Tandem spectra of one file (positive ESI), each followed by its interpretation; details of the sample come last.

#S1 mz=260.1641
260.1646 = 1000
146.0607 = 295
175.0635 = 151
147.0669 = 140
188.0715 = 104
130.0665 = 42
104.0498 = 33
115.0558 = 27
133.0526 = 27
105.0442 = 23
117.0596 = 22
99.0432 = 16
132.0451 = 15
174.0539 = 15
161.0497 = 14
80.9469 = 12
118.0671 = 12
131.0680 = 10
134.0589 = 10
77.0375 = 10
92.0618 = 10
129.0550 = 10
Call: [M+H]+ of C16H21NO2; best candidate, uncertain: 2-heptyl-3-hydroxy-4(1H)-Quinolone, CCCCCCCc1nc2ccccc2c(O)c1O. A better scan would help confirm this. Estimated probability 0.53. tR 1491 s.
Ranked candidates for C16H21NO2 [M+H]+: 0.53 2-heptyl-3-hydroxy-4(1H)-Quinolone, CCCCCCCc1nc2ccccc2c(O)c1O | 0.47 something else
Peak formulas, by exact mass: 104.0498: C7H6N+ | 132.0451: C8H6NO+ | 146.0607: C9H8NO+ | 175.0635: C10H9NO2+• | 188.0715: C11H10NO2+ (loss of C5H12) | 260.1646: precursor

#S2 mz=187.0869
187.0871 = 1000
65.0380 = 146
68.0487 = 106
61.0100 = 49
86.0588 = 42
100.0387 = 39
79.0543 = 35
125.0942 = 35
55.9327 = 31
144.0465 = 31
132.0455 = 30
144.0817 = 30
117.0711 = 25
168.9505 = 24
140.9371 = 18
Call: Likely formula C11H10N2O ([M+H]+, ion C11H11N2O+). A better scan would help confirm this. Estimated probability 0.82. tR 1492 s.
Ranked candidates for C11H10N2O [M+H]+: 0.21 Deoxyvasicinone, O=c1c2ccccc2nc2n1CCC2 | 0.06 2-(2-benzofuranyl)-4,5-dihydro-1H-imidazole, c1ccc2oc(C3=NCCN3)cc2c1 | 0.73 something else
Peak formulas, by exact mass: 65.0380: C5H5+ | 68.0487: C4H6N+ | 79.0543: C6H7+ | 132.0455: C8H6NO+ (loss of C3H5N) | 144.0817: C10H10N+ (loss of HNCO) | 187.0871: precursor

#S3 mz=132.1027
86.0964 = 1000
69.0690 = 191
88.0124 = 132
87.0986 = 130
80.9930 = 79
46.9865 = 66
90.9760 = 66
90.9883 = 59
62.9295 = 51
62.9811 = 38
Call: Neutral losses: CH2O2 to 86.0964. Low-mass fragments fit 86.0964 C5H12N+. Possible markers: 86.0964 (leucine or isoleucine immonium). tR 1497 s.

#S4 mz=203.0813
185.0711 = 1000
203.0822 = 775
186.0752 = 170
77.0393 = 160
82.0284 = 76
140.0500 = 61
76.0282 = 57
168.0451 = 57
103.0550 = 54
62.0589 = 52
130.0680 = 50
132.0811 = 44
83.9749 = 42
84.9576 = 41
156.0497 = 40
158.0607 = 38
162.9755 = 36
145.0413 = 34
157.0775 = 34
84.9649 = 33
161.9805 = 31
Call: [M+H]+ of C11H10N2O2; probably Vasicinone, O=c1c2ccccc2nc2n1CCC2O or a near isomer. Likely class: Diazanaphthalenes. Estimated probability 0.83. tR 1498 s.
Ranked candidates for C11H10N2O2 [M+H]+: 0.42 Vasicinone, O=c1c2ccccc2nc2n1CCC2O | 0.58 something else
Peak formulas, by exact mass: 77.0393: C6H5+ | 82.0284: C4H4NO+ | 103.0550: C8H7+ | 132.0811: C9H10N+ (loss of C2HNO2) | 140.0500: C10H6N+ (loss of CH5NO2) | 168.0451: C11H6NO+ (loss of H2O + NH3) | 185.0711: C11H9N2O+ (loss of H2O) | 203.0822: precursor

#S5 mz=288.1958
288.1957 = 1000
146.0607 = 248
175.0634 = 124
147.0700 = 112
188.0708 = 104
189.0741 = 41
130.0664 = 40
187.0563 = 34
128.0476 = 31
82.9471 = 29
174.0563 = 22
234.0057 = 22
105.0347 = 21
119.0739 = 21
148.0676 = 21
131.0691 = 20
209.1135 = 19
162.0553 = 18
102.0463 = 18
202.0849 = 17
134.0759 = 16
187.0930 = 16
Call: Best ion formula, uncertain: C18H26NO2+. This spectrum alone may not be enough to confirm it. Estimated probability 0.60. tR 1501 s.
Peak formulas, by exact mass: 146.0607: C9H8NO+ | 162.0553: C9H8NO2+ | 175.0634: C10H9NO2+• | 188.0708: C11H10NO2+ | 288.1957: precursor

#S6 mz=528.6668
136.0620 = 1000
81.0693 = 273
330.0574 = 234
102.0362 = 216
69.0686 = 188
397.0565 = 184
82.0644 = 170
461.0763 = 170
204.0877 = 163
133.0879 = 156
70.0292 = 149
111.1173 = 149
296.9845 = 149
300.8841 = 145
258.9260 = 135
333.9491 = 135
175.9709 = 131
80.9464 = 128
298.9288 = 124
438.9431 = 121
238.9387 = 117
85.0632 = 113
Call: Low-mass fragments fit 136.0620 C5H6N5+, 111.1173 C8H15+, 70.0292 C3H4NO+. Possible markers: 136.0620 (protonated adenine). tR 1506 s.

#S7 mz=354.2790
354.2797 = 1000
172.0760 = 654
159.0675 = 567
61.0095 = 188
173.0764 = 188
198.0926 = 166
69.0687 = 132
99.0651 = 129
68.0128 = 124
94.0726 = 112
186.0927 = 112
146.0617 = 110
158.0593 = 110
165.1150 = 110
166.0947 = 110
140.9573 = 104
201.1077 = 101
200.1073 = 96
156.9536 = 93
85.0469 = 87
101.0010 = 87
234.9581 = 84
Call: Likely formula C24H35NO ([M+H]+, ion C24H36NO+). tR 1513 s.

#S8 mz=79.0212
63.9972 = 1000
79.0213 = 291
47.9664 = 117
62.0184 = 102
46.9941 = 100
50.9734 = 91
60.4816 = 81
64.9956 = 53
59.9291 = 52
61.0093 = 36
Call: [M+H]+ of C2H6OS, probably Dimethyl sulfoxide, C[S+](C)[O-]. Estimated probability 0.76. tR 1531 s.
Ranked candidates for C2H6OS [M+H]+: 0.76 Dimethyl sulfoxide, C[S+](C)[O-] | 0.24 something else

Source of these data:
Organism: Pseudomonas aeruginosa
Mass spectrometer: timsTOF Pro
Sample: material: bacterial cell pellet; strain: isolate MHH17704; medium: LB medium; extract: methanol; time: grown to OD600 about 2; method: reversed-phase C18 LC-MS, ESI positive, timsTOF Pro
Data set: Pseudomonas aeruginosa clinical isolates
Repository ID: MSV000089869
